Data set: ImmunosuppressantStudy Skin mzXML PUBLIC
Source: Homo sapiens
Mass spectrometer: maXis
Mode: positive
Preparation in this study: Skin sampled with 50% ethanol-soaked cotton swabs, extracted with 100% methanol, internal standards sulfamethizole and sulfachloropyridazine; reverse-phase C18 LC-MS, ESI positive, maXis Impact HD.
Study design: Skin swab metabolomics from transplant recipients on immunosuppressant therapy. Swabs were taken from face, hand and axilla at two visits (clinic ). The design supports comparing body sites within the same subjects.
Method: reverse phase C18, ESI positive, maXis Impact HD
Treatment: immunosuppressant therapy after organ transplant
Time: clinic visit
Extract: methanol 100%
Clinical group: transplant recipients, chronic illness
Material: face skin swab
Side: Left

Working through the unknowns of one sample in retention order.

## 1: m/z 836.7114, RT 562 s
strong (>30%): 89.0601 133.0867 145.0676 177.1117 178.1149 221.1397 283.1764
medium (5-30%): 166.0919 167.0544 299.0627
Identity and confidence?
By mass alone: 133.0867 C6H13O3+, 89.0601 C4H9O2+. No formula scored well. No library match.

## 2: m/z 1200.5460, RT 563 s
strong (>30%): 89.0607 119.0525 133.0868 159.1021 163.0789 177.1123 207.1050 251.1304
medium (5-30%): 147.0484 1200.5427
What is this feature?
By mass alone: 159.1021 C8H15O3+, 133.0868 C6H13O3+, 89.0607 C4H9O2+. No formula scored well. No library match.

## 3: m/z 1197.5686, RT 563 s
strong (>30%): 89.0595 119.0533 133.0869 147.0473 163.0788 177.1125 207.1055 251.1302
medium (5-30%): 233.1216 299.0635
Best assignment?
By mass alone: 133.0869 C6H13O3+, 89.0595 C4H9O2+. No formula scored well. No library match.
